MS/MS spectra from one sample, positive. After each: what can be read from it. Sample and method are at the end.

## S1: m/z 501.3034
strong (>30%): 86.0966 [C5H12N+] 200.1031 [C8H14N3O3+]
medium (5-30%): 70.0655 [C4H8N+] 72.0811 [C4H10N+] 84.0446 [C4H6NO+] 84.0810 [C5H10N+] 90.0550 [C3H8NO2+] 101.0710 [C4H9N2O+] 110.0714 [C5H8N3+] 129.1022 [C6H13N2O+] 131.1180 [C6H15N2O+] 143.1182 [C7H15N2O+] 157.1337 [C8H17N2O+] 171.1130 [C8H15N2O2+] 185.1283 [C9H17N2O2+] 201.0874 [C8H13N2O4+] 218.1138 [C8H16N3O4+] 242.1501 [C11H20N3O3+] 284.1976 [C14H26N3O3+] 331.1980 [C14H27N4O5+]
weak (<5%): 87.0998 133.0608 155.0813 239.1752
-> C22H41N6O7+; most likely C22H40N6O7 as [M+H]+. No structure assigned. Class: Carboxylic acids and derivatives. Confidence 0.73. tR 2.2 min.

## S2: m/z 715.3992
strong (>30%): 70.0655 [C4H8N+] 72.0811 [C4H10N+] 86.0965 [C5H12N+] 129.1023 [C6H13N2O+] 141.1023 [C7H13N2O+] 157.0974 [C7H13N2O2+] 169.0974 [C8H13N2O2+] 185.0923 [C8H13N2O3+] 185.1286 [C9H17N2O2+] 242.1504 [C11H20N3O3+] 270.1445 [C12H20N3O4+] 288.1554 [C12H22N3O5+] 375.1876
medium (5-30%): 157.1336 [C8H17N2O+] 173.0923 [C7H13N2O3+] 173.1287 [C8H17N2O2+] 183.1131 [C9H15N2O2+] 187.1073 [C8H15N2O3+] 191.1030 [C7H15N2O4+] 226.1197 [C10H16N3O3+] 244.1292 [C10H18N3O4+] 256.1294 [C11H18N3O4+] 297.1556 311.1725 313.2237 [C15H29N4O3+] 357.1778 400.2562 428.2522
-> Tentative composition C31H55N8O11+. Confidence 0.69. tR 2.3 min.
Candidates for C31H54N8O11 [M+H]+, with the chance of each: CC(C)CC(N)C(=O)NC(C)C(=O)NCC(=O)NC(C(=O)NC(CO)C(=O)N1CCCC1C(=O)NC(C)C(=O)NC(C(=O)O)C(C)O)C(C)C (in silico) (12%); other (88%)

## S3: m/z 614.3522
strong (>30%): 70.0655 [C4H8N+] 72.0811 [C4H10N+] 86.0965 [C5H12N+] 129.1023 [C6H13N2O+] 187.1080 [C8H15N2O3+] 274.1395 [C11H20N3O5+]
medium (5-30%): 84.0445 [C4H6NO+] 84.0811 [C5H10N+] 104.0527 110.0716 [C5H8N3+] 129.0662 [C5H9N2O2+] 157.0976 [C7H13N2O2+] 157.1337 [C8H17N2O+] 169.0973 [C8H13N2O2+] 185.0925 [C8H13N2O3+] 185.1290 [C9H17N2O2+] 201.1231 [C9H17N2O3+] 242.1510 [C11H20N3O3+] 244.1293 [C10H18N3O4+] 274.1130 [C8H20NO9+] 311.1721 [C14H23N4O4+] 313.2231 [C15H29N4O3+] 400.2544 410.2424 428.2492 [C19H34N5O6+]
weak (<5%): 60.0449 [C2H6NO+] 101.0708 [C4H9N2O+] 329.1840
-> C27H48N7O9+; most likely C27H47N7O9 as [M+H]+. No structure assigned. Class: Polypeptides. Confidence 0.86. tR 2.3 min.
Candidates for C27H47N7O9 [M+H]+, with the chance of each: CC(C)CC(N)C(=O)NC(C)C(=O)NCC(=O)NC(C(=O)NC(CO)C(=O)N1CCCC1C(=O)NC(C)C(=O)O)C(C)C (in silico) (11%); other (89%)

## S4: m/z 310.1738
strong (>30%): 310.1735 [precursor]
medium (5-30%): 70.0655 [C4H8N+] 72.0811 [C4H10N+] 84.0808 [C5H10N+] 86.0965 [C5H12N+] 120.0810 [C8H10N+] 129.1025 [C6H13N2O+] 251.0914
weak (<5%): 55.0547 [C4H7+] 84.0446 [C4H6NO+] 91.0543 102.0557 [C4H8NO2+] 110.0714 [C5H8N3+] 112.0869 [C5H10N3+] 115.0867 [C5H11N2O+] 133.9162 136.0754 [C8H10NO+] 150.0177 239.1358 240.1447 251.1150 252.0962 268.1407
-> C13H25N3NaO4+; most likely C13H25N3O4 as [M+Na]+. No structure assigned. A better scan would help confirm this. Confidence 0.87. tR 2.2 min.

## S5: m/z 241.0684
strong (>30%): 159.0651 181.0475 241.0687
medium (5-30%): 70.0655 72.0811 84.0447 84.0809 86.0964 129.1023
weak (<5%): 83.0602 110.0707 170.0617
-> Mass differences fit C2H4O2 to 181.0475. Fragments with one fitting formula: 84.0447 C4H6NO+, 70.0655 C4H8N+. Possible markers: 70.0655 (proline immonium). tR 2.2 min.

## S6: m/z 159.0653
strong (>30%): 57.0340 [C3H5O+] 159.0654 [precursor]
medium (5-30%): 55.9350 61.0289 [C2H5O2+ (C5H6O2 lost)] 72.0449 72.9375 88.9686 90.9479 114.0548 117.0549 [C5H9O3+ (C2H2O lost)] 125.0029 125.9612 128.9509 135.9455 146.9617 153.9559
weak (<5%): 60.0448 72.0811 99.0440 107.9503 113.9638 117.0701 131.9742 132.0815 141.0006
-> Tentative composition C7H11O4+. Confidence 0.74. tR 2.1 min.
Candidates, with the chance of each: Glyceryl diacetate, CC(=O)OCC(CO)OC(C)=O as [M+H-H2O]+ (28%); (3-acetyloxy-2-hydroxypropyl) acetate, CC(=O)OCC(O)COC(C)=O as [M+H-H2O]+ (6%); 2-acetyloxyprop-1-enyl acetate, CC(=O)OC=C(C)OC(C)=O as [M+H]+ (3%); other (63%)

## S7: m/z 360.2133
strong (>30%): 72.0811 [C4H10N+] 86.0966 [C5H12N+] 201.1237 [C9H17N2O3+] 229.1186 [C10H17N2O4+]
medium (5-30%): 70.0655 [C4H8N+] 84.0446 [C4H6NO+] 84.0810 [C5H10N+] 102.0551 [C4H8NO2+] 110.0712 [C5H8N3+] 120.0812 [C8H10N+] 129.1022 [C6H13N2O+] 132.1020 [C6H14NO2+] 136.0756 [C8H10NO+] 143.1181 [C7H15N2O+] 183.1131 [C9H15N2O2+] 197.1289 [C10H17N2O2+] 243.1341 [C11H19N2O4+]
weak (<5%): 55.0548 56.0501 60.0448 74.0601 171.1134 215.1396 [C10H19N2O3+]
-> C16H30N3O6+; most likely C16H29N3O6 as [M+H]+. No structure assigned. Confidence 0.98. tR 2.3 min.
Candidates for C16H29N3O6 [M+H]+, with the chance of each: Val-Glu-Ile, CCC(C)C(NC(=O)C(CCC(=O)O)NC(=O)C(N)C(C)C)C(=O)O (7%); Glu-Val-Ile, CCC(C)C(NC(=O)C(NC(=O)C(N)CCC(=O)O)C(C)C)C(=O)O (3%); other (90%)

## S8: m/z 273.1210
strong (>30%): 273.1210 [precursor]
medium (5-30%): 70.0654 [C4H8N+] 72.0810 [C4H10N+] 84.0809 [C5H10N+] 86.0965 [C5H12N+] 110.0714 120.0809 [C8H10N+] 129.1026 [C6H13N2O+]
weak (<5%): 66.9717 84.0447 [C4H6NO+] 112.0870 221.1044
-> [M+Na]+ of C13H18N2O3; a weak lead is COC(=O)C(Cc1ccccc1)NC(=O)C(C)N or something close to it. Class: Carboxylic acids and derivatives. Another ion of the same compound would help confirm this. Confidence 0.57. tR 2.3 min.

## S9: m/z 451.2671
strong (>30%): 70.0655 [C4H8N+] 72.0811 [C4H10N+] 84.0809 [C5H10N+] 86.0966 [C5H12N+] 110.0718 [C5H8N3+] 129.1025 [C6H13N2O+] 136.0759 [C8H10NO+] 338.1816 [C15H24N5O4+] 451.2677 [precursor]
medium (5-30%): 56.0500 [C3H6N+] 60.0447 [C2H6NO+] 84.0446 [C4H6NO+] 101.0711 [C4H9N2O+] 112.0872 [C5H10N3+] 115.0865 [C5H11N2O+] 120.0809 [C8H10N+] 143.1183 [C7H15N2O+] 175.1186 [C6H15N4O2+] 206.0928 [C10H12N3O2+] 237.1346 [C11H17N4O2+] 271.1761 [C12H23N4O3+] 303.1449 [C15H19N4O3+] 339.1897
weak (<5%): 82.9428 116.0705 [C5H10NO2+] 130.8805 171.1133 [C8H15N2O2+] 281.1277
-> [M+H]+ of C21H34N6O5; a weak lead is tyrosylisoleucylarginine, CCC(C)C(NC(=O)C(N)Cc1ccc(O)cc1)C(=O)NC(CCCN=C(N)N)C(=O)O or something close to it. Class: Polypeptides. Confidence 0.52. tR 2.1 min.

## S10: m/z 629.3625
strong (>30%): 84.0446 [C4H6NO+] 86.0966 [C5H12N+] 101.0711 [C4H9N2O+] 240.0981 [C10H14N3O4+] 242.1502 [C11H20N3O3+] 370.2090
medium (5-30%): 70.0656 [C4H8N+] 83.0605 [C4H7N2+] 128.0821 [C5H10N3O+] 129.0659 [C5H9N2O2+] 131.1180 [C6H15N2O+] 132.1019 [C6H14NO2+] 146.0924 [C5H12N3O2+] 195.0768 [C9H11N2O3+] 197.1286 [C10H17N2O2+] 208.0975 [C11H14NO3+] 211.1192 [C9H15N4O2+] 212.1033 [C9H14N3O3+] 225.1237 [C11H17N2O3+] 239.1140 [C10H15N4O3+] 243.1333 [C11H19N2O4+] 257.1247 [C10H17N4O4+] 353.1819 354.1657 [C16H24N3O6+] 371.1916 388.2189 [C16H30N5O6+]
weak (<5%): 72.0812 [C4H10N+] 223.0725
-> C27H49N8O9+; most likely C27H48N8O9 as [M+H]+. No structure assigned. Class: Polypeptides. Confidence 0.88. tR 2.1 min.

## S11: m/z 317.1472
strong (>30%): 86.0966 [C5H12N+] 317.1476 [precursor]
medium (5-30%): 70.0654 [C4H8N+] 72.0812 [C4H10N+] 84.0446 [C4H6NO+] 84.0810 [C5H10N+] 110.0713 120.0811 [C8H10N+] 129.1023 [C6H13N2O+] 185.1650
weak (<5%): 69.0703 71.0686 74.0603 [C3H8NO+] 87.0998 102.0551 102.9181 115.0863 130.1057 141.1024 186.1683 187.1082 [C8H15N2O3+] 197.1276 199.1814 203.1375 209.0387 213.1599 214.8589 295.1829
-> Tentative composition C15H22N2NaO4+. Another ion of the same compound would help confirm this. Confidence 0.57. tR 2.1 min.

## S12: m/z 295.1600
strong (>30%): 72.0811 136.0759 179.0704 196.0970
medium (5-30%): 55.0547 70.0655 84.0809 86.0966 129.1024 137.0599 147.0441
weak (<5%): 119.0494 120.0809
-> Fragments with one fitting formula: 136.0759 C8H10NO+, 129.1024 C6H13N2O+, 86.0966 C5H12N+, 84.0809 C5H10N+, 72.0811 C4H10N+, 70.0655 C4H8N+, 55.0547 C4H7+. Possible markers: 136.0759 (tyrosine immonium), 86.0966 (leucine or isoleucine immonium). tR 2.1 min.

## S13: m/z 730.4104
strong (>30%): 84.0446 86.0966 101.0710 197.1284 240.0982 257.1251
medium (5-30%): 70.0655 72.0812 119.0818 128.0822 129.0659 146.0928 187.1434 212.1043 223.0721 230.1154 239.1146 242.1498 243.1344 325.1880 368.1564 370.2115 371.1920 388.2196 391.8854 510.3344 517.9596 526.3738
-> Fragments with one fitting formula: 146.0928 C5H12N3O2+, 129.0659 C5H9N2O2+, 128.0822 C5H10N3O+, 119.0818 C4H11N2O2+, 101.0710 C4H9N2O+, 86.0966 C5H12N+, 84.0446 C4H6NO+, 72.0812 C4H10N+, 70.0655 C4H8N+. Possible markers: 86.0966 (leucine or isoleucine immonium), 84.0446 (glutamate or glutamine fragment). tR 2.2 min.

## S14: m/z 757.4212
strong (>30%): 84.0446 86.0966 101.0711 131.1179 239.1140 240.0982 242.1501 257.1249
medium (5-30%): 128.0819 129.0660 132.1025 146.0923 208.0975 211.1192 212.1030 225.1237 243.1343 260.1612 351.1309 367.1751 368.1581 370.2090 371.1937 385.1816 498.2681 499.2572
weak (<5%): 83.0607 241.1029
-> Fragments with one fitting formula: 146.0923 C5H12N3O2+, 132.1025 C6H14NO2+, 131.1179 C6H15N2O+, 129.0660 C5H9N2O2+, 128.0819 C5H10N3O+, 101.0711 C4H9N2O+, 86.0966 C5H12N+, 84.0446 C4H6NO+. Possible markers: 86.0966 (leucine or isoleucine immonium), 84.0446 (glutamate or glutamine fragment). tR 2.1 min.

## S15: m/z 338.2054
strong (>30%): 70.0655 [C4H8N+] 84.0810 [C5H10N+] 86.0966 [C5H12N+] 338.2054 [precursor]
medium (5-30%): 72.0811 [C4H10N+] 84.0445 [C4H6NO+] 110.0714 [C5H8N3+] 120.0808 [C8H10N+] 129.1022 [C6H13N2O+] 156.0776
weak (<5%): 55.0547 [C4H7+] 69.0703 [C5H9+] 74.0603 [C3H8NO+] 88.0397 [C3H6NO2+] 88.1168 112.0872 [C5H10N3+] 115.0863 [C5H11N2O+] 136.0759 [C8H10NO+] 271.1453 318.3318
-> C15H29N3NaO4+; most likely C15H29N3O4 as [M+Na]+. No structure assigned. Another ion of the same compound would help confirm this. Confidence 0.73. tR 2.2 min.

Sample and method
Species: Mus musculus
Mass spectrometer: Q Exactive
Preparation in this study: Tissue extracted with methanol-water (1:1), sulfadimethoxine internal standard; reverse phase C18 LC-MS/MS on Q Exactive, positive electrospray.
Sample: method: reverse phase C18, positive ESI, Q Exactive; material: stomach; extract: methanol-water (1:1)
Dataset: ABX 3D Mouse Plates 1-16
Tags: 3DMouse
